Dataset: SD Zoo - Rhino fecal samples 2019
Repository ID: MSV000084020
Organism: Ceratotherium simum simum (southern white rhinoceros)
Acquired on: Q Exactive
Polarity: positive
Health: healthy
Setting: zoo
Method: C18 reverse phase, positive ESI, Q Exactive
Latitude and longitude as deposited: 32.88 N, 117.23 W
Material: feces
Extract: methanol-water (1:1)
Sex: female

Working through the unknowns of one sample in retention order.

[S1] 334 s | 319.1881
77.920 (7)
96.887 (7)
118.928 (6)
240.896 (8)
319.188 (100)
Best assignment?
Ion formula probably C17H28NaO4+. Another ion of the same compound would help confirm this.

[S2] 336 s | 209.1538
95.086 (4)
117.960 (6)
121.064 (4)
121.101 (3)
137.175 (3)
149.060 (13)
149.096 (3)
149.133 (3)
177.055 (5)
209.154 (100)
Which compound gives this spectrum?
Ion formula probably C13H21O2+.

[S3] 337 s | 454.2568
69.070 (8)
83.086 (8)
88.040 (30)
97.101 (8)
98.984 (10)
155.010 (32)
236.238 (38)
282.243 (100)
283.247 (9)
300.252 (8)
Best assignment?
Tentatively the lipid LPS O-14:1 (C20H40NO8P, [M+H]+). (p = 0.81).
Peak assignments: m/z 69.070 C5H9+; m/z 83.086 C6H11+; m/z 88.040 C3H6NO2+; m/z 97.101 C7H13+; m/z 98.984 H4O4P+; m/z 155.010 C3H8O5P+; m/z 236.238 C16H30N+; m/z 282.243 C17H32NO2+ (C3H9O6P lost)

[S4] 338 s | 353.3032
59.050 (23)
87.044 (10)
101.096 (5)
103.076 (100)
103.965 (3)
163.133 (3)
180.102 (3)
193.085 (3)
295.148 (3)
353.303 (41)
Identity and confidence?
Small ions: 103.076 C5H11O2+, 101.096 C6H13O+, 87.044 C4H7O2+. Candidate ion formulas, none certain: C20H42NaO3+ (57% of fragment height). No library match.

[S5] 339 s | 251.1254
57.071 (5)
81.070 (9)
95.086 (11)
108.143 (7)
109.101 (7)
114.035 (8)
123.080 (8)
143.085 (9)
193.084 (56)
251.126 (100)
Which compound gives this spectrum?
Ion formula probably C12H20NaO4+. (p = 0.83).
Peak assignments: m/z 57.071 C4H9+ (C8H11NaO4 lost); m/z 81.070 C6H9+ (C6H11NaO4 lost); m/z 95.086 C7H11+ (C5H9NaO4 lost); m/z 109.101 C8H13+ (C4H7NaO4 lost); m/z 123.080 C8H11O+ (C4H9NaO3 lost); m/z 143.085 C11H11+ (CH9NaO4 lost); m/z 193.084 C9H14NaO3+ (C3H6O lost); m/z 251.126 C12H20NaO4+ precursor
Chance of each structure for C12H20O4 [M+Na]+: CCC1OC(C)(C)OC2C(C)C(=O)OC12C: 0.06; COC(=O)C1C(C(C)C)CCC1(C)C(=O)O (in silico): 0.04; something else: 0.90

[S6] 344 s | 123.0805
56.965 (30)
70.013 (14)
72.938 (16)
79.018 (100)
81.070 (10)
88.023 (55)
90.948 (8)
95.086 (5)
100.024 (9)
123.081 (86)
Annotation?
Likely formula C8H10O ([M+H]+, ion C8H11O+).

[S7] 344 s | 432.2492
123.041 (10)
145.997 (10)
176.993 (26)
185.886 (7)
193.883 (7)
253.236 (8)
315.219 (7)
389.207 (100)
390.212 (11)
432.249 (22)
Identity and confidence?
Probably LPE O-14:1, C19H40NO6P, as [M+Na]+. (p = 0.86).
Peak assignments: m/z 123.041 C5H8NaO2+; m/z 145.997 C2H6NNaO3P+; m/z 176.993 C3H7NaO5P+; m/z 389.207 C17H35NaO6P+ (C2H5N lost); m/z 432.249 C19H40NNaO6P+ precursor

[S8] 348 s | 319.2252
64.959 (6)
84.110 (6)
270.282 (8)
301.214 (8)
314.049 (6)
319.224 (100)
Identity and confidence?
Ion formula probably C18H32NaO3+. A better scan would help confirm this.

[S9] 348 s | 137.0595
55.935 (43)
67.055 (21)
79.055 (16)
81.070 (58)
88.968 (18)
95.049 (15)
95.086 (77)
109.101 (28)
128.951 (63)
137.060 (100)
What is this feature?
Composition C8H9O2+; not identified further.

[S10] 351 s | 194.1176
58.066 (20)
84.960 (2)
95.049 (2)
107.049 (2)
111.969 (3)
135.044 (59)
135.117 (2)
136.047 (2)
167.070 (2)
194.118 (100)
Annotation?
Tentatively (4-carboxyphenyl)methyl-trimethylazanium, C[N+](C)(C)Cc1ccc(C(=O)O)cc1 (C11H16NO2, [M]+). (p = 0.57).
Peak assignments: m/z 58.066 C3H8N+ (C8H8O2 lost); m/z 107.049 C7H7O+ (C4H9NO lost); m/z 135.044 C8H7O2+ (C3H9N lost); m/z 194.118 C11H16NO2+ precursor
Chance of each structure for C11H16NO2 [M]+: (4-carboxyphenyl)methyl-trimethylazanium, C[N+](C)(C)Cc1ccc(C(=O)O)cc1: 0.57; (3-carboxyphenyl)methyl-trimethylazanium, C[N+](C)(C)Cc1cccc(C(=O)O)c1: 0.06; something else: 0.37

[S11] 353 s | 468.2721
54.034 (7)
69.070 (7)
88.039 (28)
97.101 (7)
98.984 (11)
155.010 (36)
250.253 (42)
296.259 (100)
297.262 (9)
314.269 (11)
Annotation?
Tentatively the lipid LPS O-15:1 (C21H42NO8P, [M+H]+). (p = 0.90).
Peak assignments: m/z 54.034 C3H4N+; m/z 69.070 C5H9+; m/z 88.039 C3H6NO2+; m/z 97.101 C7H13+; m/z 98.984 H4O4P+; m/z 155.010 C3H8O5P+; m/z 250.253 C17H32N+; m/z 296.259 C18H34NO2+ (C3H9O6P lost); m/z 314.269 C18H36NO3+ (C3H7O5P lost)

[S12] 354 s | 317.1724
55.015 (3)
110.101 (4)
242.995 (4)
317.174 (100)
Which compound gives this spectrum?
Ion formula probably C17H26NaO4+. Another ion of the same compound would help confirm this.

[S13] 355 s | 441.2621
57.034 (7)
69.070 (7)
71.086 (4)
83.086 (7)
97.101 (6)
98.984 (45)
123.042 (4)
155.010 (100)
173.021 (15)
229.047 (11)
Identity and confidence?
Tentatively the lipid LPG O-14:1 (C20H41O8P, [M+H]+). (p = 0.63).
Peak assignments: m/z 57.034 C3H5O+; m/z 69.070 C5H9+; m/z 71.086 C5H11+; m/z 83.086 C6H11+; m/z 97.101 C7H13+; m/z 98.984 H4O4P+; m/z 155.010 C3H8O5P+; m/z 173.021 C3H10O6P+; m/z 229.047 C6H14O7P+

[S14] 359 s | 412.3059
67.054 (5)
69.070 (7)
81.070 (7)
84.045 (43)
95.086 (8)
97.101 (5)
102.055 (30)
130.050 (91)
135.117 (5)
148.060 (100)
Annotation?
Tentatively the lipid FA 18:1 amide of glutamic acid (C23H41NO5, [M+H]+). (p = 0.52).
Peak assignments: m/z 67.054 C5H7+; m/z 69.070 C5H9+; m/z 81.070 C6H9+; m/z 84.045 C4H6NO+; m/z 95.086 C7H11+; m/z 97.101 C7H13+; m/z 102.055 C4H8NO2+; m/z 130.050 C5H8NO3+; m/z 135.117 C10H15+; m/z 148.060 C5H10NO4+

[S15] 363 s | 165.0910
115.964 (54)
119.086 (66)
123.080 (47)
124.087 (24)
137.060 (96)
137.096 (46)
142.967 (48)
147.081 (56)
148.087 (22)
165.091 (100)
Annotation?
Likely formula C10H12O2 ([M+H]+, ion C10H13O2+). (p = 0.78).
Peak assignments: m/z 119.086 C9H11+ (CH2O2 lost); m/z 123.080 C8H11O+ (C2H2O lost); m/z 137.060 C8H9O2+ (C2H4 lost); m/z 137.096 C9H13O+ (CO lost); m/z 147.081 C10H11O+ (H2O lost); m/z 165.091 C10H13O2+ precursor
Chance of each structure for C10H12O2 [M+H]+: Thymoquinone, CC1=CC(=O)C(C(C)C)=CC1=O: 0.25; 3-methyl-6-propan-2-ylcyclohexa-3,5-diene-1,2-dione, CC1=CC=C(C(C)C)C(=O)C1=O: 0.09; 2-methyl-6-propan-2-ylcyclohexa-2,5-diene-1,4-dione, CC1=CC(=O)C=C(C(C)C)C1=O: 0.07; 2-ethylidene-4-propan-2-ylcyclopent-4-ene-1,3-dione, CC=C1C(=O)C=C(C(C)C)C1=O: 0.05; 2,6-dimethyl-2,3-dihydro-1-benzofuran-4-ol, Cc1cc(O)c2c(c1)OC(C)C2: 0.04; something else: 0.50
